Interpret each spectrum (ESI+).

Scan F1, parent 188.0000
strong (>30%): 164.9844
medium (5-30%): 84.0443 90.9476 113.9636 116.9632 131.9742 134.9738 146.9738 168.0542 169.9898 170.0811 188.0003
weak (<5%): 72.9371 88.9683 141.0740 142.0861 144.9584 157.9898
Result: Reads as inorganic or metal-containing ion. (p = 0.80). Observed at 100 s.

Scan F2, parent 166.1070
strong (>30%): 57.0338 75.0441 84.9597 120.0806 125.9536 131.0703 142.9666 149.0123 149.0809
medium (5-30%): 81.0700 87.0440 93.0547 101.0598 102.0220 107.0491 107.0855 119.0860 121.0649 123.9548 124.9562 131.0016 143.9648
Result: Ion formula C6H16NO4+; adduct and structure open. Observed at 100 s.

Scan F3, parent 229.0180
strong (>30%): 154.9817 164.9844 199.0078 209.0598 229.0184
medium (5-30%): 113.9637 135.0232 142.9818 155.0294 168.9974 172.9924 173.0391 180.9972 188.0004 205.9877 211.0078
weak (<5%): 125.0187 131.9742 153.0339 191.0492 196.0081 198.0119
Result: Losses from the precursor: H2O to 211.0078, CH2O to 199.0078. Observed at 101 s.

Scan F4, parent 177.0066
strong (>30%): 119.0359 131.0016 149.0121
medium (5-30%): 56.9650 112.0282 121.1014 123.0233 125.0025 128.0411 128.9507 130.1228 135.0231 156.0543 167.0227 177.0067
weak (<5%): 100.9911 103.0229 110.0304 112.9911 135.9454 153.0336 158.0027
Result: Reads as metal adduct ion. A better scan would help confirm this. (p = 0.82). Observed at 101 s.

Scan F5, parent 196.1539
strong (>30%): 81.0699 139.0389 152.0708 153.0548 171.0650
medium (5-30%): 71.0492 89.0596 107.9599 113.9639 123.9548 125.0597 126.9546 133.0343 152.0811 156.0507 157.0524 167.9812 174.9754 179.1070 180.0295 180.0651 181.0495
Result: Ion formula probably C8H22NO4+. The call may need more than this one scan. Some main peaks are unassigned, so the spectrum may be mixed. Observed at 101 s.

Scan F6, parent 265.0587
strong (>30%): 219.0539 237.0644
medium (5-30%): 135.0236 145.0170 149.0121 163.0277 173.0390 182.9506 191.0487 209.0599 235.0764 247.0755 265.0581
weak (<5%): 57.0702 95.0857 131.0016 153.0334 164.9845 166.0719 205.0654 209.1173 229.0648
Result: Likely calcium adduct ion: CaC8H17O7+. (p = 0.57). Observed at 102 s.

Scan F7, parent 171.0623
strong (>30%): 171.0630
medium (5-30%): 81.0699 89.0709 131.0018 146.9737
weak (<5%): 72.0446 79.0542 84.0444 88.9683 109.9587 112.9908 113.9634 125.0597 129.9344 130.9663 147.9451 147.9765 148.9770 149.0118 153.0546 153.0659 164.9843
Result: Ion formula C6H12NaO4+; adduct and structure open. This ion alone may not settle the call. Observed at 103 s.

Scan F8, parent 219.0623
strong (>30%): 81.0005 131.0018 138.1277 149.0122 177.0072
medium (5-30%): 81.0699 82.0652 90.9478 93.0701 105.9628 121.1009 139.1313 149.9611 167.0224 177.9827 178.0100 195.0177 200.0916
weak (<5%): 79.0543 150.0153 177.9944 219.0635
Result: Small ions: 93.0701 C7H9+, 82.0652 C5H8N+, 81.0699 C6H9+. Observed at 103 s.

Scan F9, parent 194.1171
strong (>30%): 148.0757 [C9H10NO+ (C2H6O lost)] 194.1174 [C11H16NO2+ precursor]
medium (5-30%): 58.0654 [C3H8N+] 135.0440 [C8H7O2+ (C3H9N lost)] 149.0122 151.0333 160.0388 164.9845 165.9868 174.0363
weak (<5%): 107.9598 109.9586 131.0013 148.9895 150.0912 [C9H12NO+ (C2H4O lost)] 153.0306 165.0304
Result: Ion formula probably C11H16NO2+. (p = 0.65). Observed at 103 s.
Chance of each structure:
- COc1ccc(C(=O)[N+](C)(C)C)cc1 as [M]+ (in silico) (7%)
- Ethyl 2-(ethylamino)benzoate, CCNc1ccccc1C(=O)OCC as [M+H]+ (4%)
- not listed (89%)

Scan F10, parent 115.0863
strong (>30%): 115.0865 [C5H11N2O+ precursor]
medium (5-30%): 58.0654 [C3H8N+ (C2H3NO lost)] 87.0917 [C4H11N2+ (CO lost)]
weak (<5%): 56.0498 [C3H6N+ (C2H5NO lost)] 57.0338 60.0447 69.0700 72.9371 74.0600
Result: [M+H]+ of C5H10N2O; best candidate, uncertain: 1,3-Dimethyl-2-imidazolidinone, CN1CCN(C)C1=O. (p = 0.68). Observed at 104 s.
Chance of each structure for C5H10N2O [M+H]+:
- 1,3-Dimethyl-2-imidazolidinone, CN1CCN(C)C1=O (68%)
- 1-methylpiperazin-2-one, CN1CCNCC1=O (7%)
- not listed (25%)

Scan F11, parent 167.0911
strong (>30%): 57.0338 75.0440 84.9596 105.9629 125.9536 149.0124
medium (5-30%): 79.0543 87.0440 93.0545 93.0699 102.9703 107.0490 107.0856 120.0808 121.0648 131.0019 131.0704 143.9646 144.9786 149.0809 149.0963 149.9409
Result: Losses from the precursor: H2O to 149.0809, 2 H2O to 131.0704. Small ions: 149.0809 C6H13O4+, 93.0545 C3H9O3+, 75.0440 C3H7O2+. Observed at 104 s.

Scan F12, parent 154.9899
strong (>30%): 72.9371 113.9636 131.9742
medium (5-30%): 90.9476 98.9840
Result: Reads as inorganic or metal-containing ion. (p = 0.80). Observed at 105 s.

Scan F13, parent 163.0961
strong (>30%): 57.0338 [C3H5O+] 71.0492 [C4H7O+ (C3H8O3 lost)] 75.0441 [C3H7O2+ (C4H8O2 lost)] 89.0596 [C4H9O2+ (C3H6O2 lost)] 105.0334 121.9578 145.0075
medium (5-30%): 59.0494 [C3H7O+] 87.0440 [C4H7O2+ (C3H8O2 lost)] 97.0075 100.0239 101.0593 [C5H9O2+ (C2H6O2 lost)] 121.0648 131.0702 [C6H11O3+ (CH4O lost)] 133.0073 135.0315 137.0383 139.9688 139.9815 151.0179 163.0961 [C7H15O4+ precursor]
weak (<5%): 83.0488 [C5H7O+ (C2H8O3 lost)]
Result: Ion C7H15O4+, likely [M+H]+ of C7H14O4; structure open. (p = 0.80). Observed at 105 s.

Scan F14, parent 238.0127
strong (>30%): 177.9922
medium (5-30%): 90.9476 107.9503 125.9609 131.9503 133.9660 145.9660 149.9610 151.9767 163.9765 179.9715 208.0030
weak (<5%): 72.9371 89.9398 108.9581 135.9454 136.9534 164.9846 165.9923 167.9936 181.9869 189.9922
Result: Reads as inorganic or metal-containing ion. (p = 0.80). Observed at 105 s.

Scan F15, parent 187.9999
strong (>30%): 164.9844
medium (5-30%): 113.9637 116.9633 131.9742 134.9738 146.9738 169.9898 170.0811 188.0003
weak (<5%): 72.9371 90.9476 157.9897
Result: Reads as inorganic or metal-containing ion. (p = 0.80). Observed at 106 s.

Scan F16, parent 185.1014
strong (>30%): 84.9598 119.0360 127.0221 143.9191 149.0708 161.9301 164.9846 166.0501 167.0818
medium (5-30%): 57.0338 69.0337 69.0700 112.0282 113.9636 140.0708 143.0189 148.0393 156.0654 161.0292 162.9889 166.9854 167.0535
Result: Small ions: 69.0700 C5H9+, 69.0337 C4H5O+, 57.0338 C3H5O+. Observed at 106 s.

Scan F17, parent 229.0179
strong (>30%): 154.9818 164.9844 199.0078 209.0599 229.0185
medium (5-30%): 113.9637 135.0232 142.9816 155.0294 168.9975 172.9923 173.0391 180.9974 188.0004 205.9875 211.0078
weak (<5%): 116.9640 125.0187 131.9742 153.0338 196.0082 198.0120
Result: Losses from the precursor: H2O to 211.0078, CH2O to 199.0078. Observed at 107 s.

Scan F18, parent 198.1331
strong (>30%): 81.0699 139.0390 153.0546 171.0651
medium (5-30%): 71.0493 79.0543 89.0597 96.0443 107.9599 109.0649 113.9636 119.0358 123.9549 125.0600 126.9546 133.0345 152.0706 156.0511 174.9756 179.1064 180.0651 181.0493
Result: Ion formula C7H20NO5+; adduct and structure open. A better scan would help confirm this. Some main peaks are unassigned, so the spectrum may be mixed. Observed at 107 s.

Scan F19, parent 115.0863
strong (>30%): 115.0865 [C5H11N2O+ precursor]
medium (5-30%): 58.0654 [C3H8N+ (C2H3NO lost)] 87.0916 [C4H11N2+ (CO lost)]
weak (<5%): 56.0498 [C3H6N+ (C2H5NO lost)] 56.9651 57.0338 60.0446 72.9370 74.0601
Result: [M+H]+ of C5H10N2O; best candidate, uncertain: 1,3-Dimethyl-2-imidazolidinone, CN1CCN(C)C1=O. (p = 0.68). Observed at 110 s.
Chance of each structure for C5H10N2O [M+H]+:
- 1,3-Dimethyl-2-imidazolidinone, CN1CCN(C)C1=O (68%)
- 1-methylpiperazin-2-one, CN1CCNCC1=O (7%)
- not listed (25%)

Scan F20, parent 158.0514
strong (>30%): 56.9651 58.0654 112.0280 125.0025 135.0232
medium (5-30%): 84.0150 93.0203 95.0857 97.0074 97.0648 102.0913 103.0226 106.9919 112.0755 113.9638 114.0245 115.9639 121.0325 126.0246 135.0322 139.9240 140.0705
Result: Losses from the precursor: CH4O to 126.0246. Small ions: 112.0755 C6H10NO+, 97.0648 C6H9O+, 95.0857 C7H11+. Observed at 110 s.

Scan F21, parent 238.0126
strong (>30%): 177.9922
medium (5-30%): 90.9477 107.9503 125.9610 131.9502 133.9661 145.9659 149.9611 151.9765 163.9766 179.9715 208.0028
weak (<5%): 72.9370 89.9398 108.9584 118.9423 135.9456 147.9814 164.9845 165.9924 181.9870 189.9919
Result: Reads as inorganic or metal-containing ion. (p = 0.80). Observed at 110 s.

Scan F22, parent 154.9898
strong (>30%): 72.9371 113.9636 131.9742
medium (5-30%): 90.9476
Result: Reads as inorganic or metal-containing ion. (p = 0.80). Observed at 111 s.

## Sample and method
Organism: Pan troglodytes
Acquired on: Q Exactive
Preparation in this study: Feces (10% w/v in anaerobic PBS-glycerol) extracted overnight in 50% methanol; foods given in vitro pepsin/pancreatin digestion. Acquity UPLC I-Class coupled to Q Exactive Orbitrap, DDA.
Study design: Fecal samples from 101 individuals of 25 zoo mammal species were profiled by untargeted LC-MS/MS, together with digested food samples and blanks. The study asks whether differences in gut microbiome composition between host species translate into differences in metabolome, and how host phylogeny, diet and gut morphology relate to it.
Material: feces
Method: LC-MS/MS, Q Exactive, DDA
Extract: 50% methanol
Dataset: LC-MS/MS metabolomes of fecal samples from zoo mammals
Keywords: Feces
